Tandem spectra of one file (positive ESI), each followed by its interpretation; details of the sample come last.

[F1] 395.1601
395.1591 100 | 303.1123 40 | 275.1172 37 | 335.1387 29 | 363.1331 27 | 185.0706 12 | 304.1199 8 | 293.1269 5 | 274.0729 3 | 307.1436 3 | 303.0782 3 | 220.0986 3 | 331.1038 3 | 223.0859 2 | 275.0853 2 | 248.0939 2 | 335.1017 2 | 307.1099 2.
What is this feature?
Neutral losses: CH4O to 363.1331, C2H4O2 to 335.1387. Peaks explained: 363.1331 C21H19N2O4+, 335.1387 C20H19N2O3+, 303.1123 C19H15N2O2+, 293.1269 C18H17N2O2+, 275.1172 C18H15N2O+, 185.0706 C11H9N2O+. C22H23N2O5+; most likely C22H22N2O5 as [M+H]+. No structure assigned. Retention 120 s.

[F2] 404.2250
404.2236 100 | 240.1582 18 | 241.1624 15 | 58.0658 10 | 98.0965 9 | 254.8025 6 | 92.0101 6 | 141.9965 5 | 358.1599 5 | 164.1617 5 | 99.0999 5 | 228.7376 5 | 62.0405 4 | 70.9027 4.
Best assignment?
Best ion formula, uncertain: C22H31N2O5+. What was isolated is the M+1 isotope of that ion. Retention 121 s.

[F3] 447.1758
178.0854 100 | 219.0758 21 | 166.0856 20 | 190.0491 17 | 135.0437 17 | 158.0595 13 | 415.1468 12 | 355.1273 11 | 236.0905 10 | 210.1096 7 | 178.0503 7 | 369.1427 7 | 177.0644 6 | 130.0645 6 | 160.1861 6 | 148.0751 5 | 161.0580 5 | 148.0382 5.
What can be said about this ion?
Best ion formula, uncertain: C22H27N2O8+. A better scan would help confirm this. Retention 122 s.

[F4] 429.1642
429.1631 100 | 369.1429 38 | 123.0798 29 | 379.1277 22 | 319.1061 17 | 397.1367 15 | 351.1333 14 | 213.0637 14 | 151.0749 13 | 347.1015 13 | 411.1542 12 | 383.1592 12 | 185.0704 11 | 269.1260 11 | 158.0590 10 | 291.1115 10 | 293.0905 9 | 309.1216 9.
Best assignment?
Neutral losses: H2O to 411.1542, CH4O to 397.1367, CH2O2 to 383.1592, C2H4O2 to 369.1429. Best ion formula, uncertain: C22H25N2O7+. A better scan would help confirm this. Retention 123 s.

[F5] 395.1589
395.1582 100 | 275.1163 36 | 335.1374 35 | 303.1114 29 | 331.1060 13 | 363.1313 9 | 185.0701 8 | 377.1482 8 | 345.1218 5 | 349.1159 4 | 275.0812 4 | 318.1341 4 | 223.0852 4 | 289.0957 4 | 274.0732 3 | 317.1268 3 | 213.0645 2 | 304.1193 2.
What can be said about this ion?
Neutral losses: H2O to 377.1482, CH4O to 363.1313, C2H6O to 349.1159, C2H4O2 to 335.1374. C22H23N2O5+; most likely C22H22N2O5 as [M+H]+. No structure assigned. Retention 123 s.

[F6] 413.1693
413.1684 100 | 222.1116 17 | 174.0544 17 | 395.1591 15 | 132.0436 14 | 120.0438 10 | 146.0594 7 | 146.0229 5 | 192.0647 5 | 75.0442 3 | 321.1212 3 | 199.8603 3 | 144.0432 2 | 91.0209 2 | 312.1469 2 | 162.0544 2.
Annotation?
Neutral losses: H2O to 395.1591. Low-mass fragments fit 75.0442 C3H7O2+. Ranked ion formulas (unconfirmed): C22H25N2O6+ (87% of fragment height). Retention 123 s.

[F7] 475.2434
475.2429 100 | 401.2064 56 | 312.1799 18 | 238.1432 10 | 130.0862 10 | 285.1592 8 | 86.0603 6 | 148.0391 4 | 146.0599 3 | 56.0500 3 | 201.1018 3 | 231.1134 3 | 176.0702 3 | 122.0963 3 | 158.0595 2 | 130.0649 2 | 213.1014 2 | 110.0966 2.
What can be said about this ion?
Low-mass fragments fit 130.0862 C6H12NO2+, 86.0603 C4H8NO+, 56.0500 C3H6N+. Ranked ion formulas (unconfirmed): C25H35N2O7+ (94% of fragment height). Retention 128 s.

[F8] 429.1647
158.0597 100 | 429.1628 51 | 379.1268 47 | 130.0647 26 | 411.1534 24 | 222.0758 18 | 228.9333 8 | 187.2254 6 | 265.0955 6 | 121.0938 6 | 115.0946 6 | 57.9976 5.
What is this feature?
Neutral losses: H2O to 411.1534. Best ion formula, uncertain: C22H25N2O7+. A better scan would help confirm this. Retention 128 s.

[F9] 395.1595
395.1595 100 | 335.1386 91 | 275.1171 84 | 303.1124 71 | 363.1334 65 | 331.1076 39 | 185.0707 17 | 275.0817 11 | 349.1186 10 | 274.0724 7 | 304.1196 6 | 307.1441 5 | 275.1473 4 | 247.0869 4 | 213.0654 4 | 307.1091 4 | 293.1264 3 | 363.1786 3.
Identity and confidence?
Neutral losses: CH4O to 363.1334, C2H6O to 349.1186, C2H4O2 to 335.1386. Fragment formulas: 363.1334 C21H19N2O4+, 335.1386 C20H19N2O3+, 303.1124 C19H15N2O2+, 275.1171 C18H15N2O+. C22H23N2O5+; most likely C22H22N2O5 as [M+H]+. No structure assigned. Retention 128 s.

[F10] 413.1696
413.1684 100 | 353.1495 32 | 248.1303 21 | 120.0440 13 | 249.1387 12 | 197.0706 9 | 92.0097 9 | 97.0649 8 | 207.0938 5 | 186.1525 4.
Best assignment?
Neutral losses: C2H4O2 to 353.1495. Low-mass fragments fit 97.0649 C6H9O+. Retention 128 s.

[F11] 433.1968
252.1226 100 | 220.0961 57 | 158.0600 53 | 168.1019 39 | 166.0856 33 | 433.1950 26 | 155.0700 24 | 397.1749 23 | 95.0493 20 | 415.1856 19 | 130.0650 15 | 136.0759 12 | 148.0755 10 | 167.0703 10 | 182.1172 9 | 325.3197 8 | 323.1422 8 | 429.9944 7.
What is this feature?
Neutral losses: H2O to 415.1856, 2 H2O to 397.1749. Best ion formula, uncertain: C22H29N2O7+. Retention 129 s.

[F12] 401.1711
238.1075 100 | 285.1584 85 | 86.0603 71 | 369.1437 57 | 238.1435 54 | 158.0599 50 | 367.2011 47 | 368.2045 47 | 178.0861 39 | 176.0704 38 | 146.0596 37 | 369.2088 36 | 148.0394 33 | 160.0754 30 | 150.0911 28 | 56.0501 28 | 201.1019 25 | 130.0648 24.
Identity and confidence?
Neutral losses: CH4O to 369.1437. Main product ions: 285.1584 C17H21N2O2+, 238.1075 C12H16NO4+, 86.0603 C4H8NO+. C21H25N2O6+; most likely C21H24N2O6 as [M+H]+. No structure assigned. Retention 129 s.

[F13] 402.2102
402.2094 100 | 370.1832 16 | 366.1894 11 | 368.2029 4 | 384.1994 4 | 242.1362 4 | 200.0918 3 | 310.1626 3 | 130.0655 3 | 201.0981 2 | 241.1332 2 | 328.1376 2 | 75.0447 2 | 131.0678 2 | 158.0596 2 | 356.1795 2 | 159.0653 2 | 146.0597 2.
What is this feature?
Neutral losses: H2O to 384.1994, CH4O to 370.1832, 2 H2O to 366.1894. Composition C22H29N2O5+; not identified further. What was isolated is the M+1 isotope of that ion. Retention 131 s.

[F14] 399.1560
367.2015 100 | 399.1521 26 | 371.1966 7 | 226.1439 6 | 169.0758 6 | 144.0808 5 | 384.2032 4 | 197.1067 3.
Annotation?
Best ion formula, uncertain: C21H23N2O6+. A better scan would help confirm this. Retention 131 s.

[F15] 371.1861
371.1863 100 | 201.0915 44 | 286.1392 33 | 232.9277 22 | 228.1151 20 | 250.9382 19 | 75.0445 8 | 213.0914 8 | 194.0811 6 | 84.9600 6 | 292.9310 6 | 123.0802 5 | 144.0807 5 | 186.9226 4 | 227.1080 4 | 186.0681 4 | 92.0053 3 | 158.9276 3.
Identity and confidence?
Fragments: 213.0914 C14H13O2+, 201.0915 C13H13O2+, 75.0445 C3H7O2+. Best ion formula, uncertain: C22H27O5+. Retention 132 s.

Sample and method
Mass spectrometer: LTQ Orbitrap
Material: pure plant-isolated natural compound
Run type: standard
Method: positive mode, LTQ Orbitrap
Title: MSMS-Chooser-[PF017811-01]
